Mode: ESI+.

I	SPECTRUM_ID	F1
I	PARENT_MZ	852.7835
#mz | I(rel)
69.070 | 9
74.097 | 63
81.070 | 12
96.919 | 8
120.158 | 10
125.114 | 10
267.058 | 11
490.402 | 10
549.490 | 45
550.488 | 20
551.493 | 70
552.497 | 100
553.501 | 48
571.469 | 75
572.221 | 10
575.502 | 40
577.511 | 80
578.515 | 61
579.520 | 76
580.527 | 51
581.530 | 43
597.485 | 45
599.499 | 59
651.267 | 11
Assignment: By mass alone: 81.070 C6H9+, 74.097 C4H12N+, 69.070 C5H9+. Formula: undetermined. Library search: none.

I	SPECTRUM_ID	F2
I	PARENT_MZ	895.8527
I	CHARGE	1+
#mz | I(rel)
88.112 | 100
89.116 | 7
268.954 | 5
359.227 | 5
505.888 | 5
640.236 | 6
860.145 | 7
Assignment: Tentative composition C56H112NO6+. What was isolated is the M+1 isotope of that ion. Confidence 0.84.

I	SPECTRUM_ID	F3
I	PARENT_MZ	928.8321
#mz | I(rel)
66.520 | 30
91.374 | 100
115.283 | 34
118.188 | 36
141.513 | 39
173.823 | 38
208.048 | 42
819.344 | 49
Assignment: Tentative composition C57H111NNaO6+. Another ion of the same compound would help confirm this. Some main peaks are unassigned, so the spectrum may be mixed.

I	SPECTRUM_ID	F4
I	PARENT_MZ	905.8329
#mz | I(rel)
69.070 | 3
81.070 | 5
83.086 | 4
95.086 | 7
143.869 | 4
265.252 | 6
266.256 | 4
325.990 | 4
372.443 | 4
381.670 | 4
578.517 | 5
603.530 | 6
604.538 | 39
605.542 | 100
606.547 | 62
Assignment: Tentative composition C56H109N2O6+. Another ion of the same compound would help confirm this. Confidence 0.53.
Fragment ions: 606.547 C38H72NO4+; 603.530 C34H71N2O6+; 578.517 C36H68NO4+; 265.252 C18H33O+; 95.086 C7H11+; 81.070 C6H9+

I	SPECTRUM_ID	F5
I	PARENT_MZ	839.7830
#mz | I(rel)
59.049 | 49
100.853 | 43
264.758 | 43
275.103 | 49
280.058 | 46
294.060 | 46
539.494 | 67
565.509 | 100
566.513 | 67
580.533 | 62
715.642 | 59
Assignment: Tentative composition C51H103N2O6+. Another ion of the same compound would help confirm this. Confidence 0.88.
Fragment ions: 580.533 C36H70NO4+; 566.513 C35H68NO4+; 59.049 C3H7O+

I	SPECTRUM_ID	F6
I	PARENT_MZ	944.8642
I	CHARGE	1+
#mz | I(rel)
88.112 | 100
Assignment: Tentative composition C60H114NO6+. Confidence 0.82.

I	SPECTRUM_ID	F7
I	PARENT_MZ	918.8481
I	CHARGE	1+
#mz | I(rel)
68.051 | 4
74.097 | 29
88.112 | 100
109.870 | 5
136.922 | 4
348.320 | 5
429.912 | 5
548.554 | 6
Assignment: Tentative composition C58H112NO6+. Confidence 0.72.

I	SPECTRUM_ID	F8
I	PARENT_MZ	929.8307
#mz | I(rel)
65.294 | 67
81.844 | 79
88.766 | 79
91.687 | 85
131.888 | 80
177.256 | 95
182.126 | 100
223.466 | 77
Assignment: Composition C58H109N2O6+; not identified further. Another ion of the same compound would help confirm this. Some main peaks are unassigned, so the spectrum may be mixed.

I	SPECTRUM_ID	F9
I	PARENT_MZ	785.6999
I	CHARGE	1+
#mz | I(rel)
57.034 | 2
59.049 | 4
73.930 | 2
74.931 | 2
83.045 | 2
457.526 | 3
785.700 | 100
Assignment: Composition C49H94NaO5+; not identified further. Another ion of the same compound would help confirm this.

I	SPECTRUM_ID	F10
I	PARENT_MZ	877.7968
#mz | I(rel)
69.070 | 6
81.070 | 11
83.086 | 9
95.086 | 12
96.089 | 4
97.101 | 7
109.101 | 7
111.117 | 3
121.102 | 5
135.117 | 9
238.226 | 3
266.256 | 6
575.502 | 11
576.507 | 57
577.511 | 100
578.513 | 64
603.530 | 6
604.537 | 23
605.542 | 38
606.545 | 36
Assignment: Composition C54H105N2O6+; not identified further. Another ion of the same compound would help confirm this. Confidence 0.95.
Fragment ions: 606.545 C38H72NO4+; 603.530 C34H71N2O6+; 578.513 C36H68NO4+; 135.117 C10H15+; 121.102 C9H13+; 109.101 C8H13+; 97.101 C7H13+; 95.086 C7H11+; 83.086 C6H11+; 81.070 C6H9+; 69.070 C5H9+

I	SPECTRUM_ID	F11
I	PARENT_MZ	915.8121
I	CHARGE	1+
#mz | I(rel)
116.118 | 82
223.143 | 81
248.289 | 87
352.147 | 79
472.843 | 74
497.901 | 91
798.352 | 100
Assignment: Tentative composition C57H107N2O6+. Another ion of the same compound would help confirm this. Some main peaks are unassigned, so the spectrum may be mixed.

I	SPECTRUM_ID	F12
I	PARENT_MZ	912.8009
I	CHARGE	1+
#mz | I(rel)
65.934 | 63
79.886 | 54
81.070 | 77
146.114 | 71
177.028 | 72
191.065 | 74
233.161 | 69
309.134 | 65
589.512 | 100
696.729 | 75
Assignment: Tentative composition C58H106NO6+. Some main peaks are unassigned, so the spectrum may be mixed.

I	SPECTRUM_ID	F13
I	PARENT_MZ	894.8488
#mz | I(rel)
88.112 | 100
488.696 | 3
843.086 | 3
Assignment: Tentative composition C56H112NO6+. Confidence 0.89.

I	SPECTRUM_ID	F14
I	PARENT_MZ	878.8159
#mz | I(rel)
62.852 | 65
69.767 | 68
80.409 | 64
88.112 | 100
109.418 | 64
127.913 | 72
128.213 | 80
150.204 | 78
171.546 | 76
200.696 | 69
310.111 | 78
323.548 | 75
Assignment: Tentative composition C55H108NO6+. Some main peaks are unassigned, so the spectrum may be mixed.

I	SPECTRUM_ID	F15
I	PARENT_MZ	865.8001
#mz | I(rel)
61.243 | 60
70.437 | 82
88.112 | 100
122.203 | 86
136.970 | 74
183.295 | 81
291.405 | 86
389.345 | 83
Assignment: Tentative composition C53H105N2O6+. Another ion of the same compound would help confirm this. Some main peaks are unassigned, so the spectrum may be mixed.

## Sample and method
Source: Homo sapiens
Instrument: Thermo Q Exactive Orbitrap
Preparation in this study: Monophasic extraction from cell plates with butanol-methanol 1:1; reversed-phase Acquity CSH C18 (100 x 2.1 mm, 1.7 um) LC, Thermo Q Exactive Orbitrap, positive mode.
This injection: genotype: wild type control; material: prostate cancer cells; extract: butanol-methanol 1:1; strain: 22Rv1; condition: 22rv1_CTL
Dataset: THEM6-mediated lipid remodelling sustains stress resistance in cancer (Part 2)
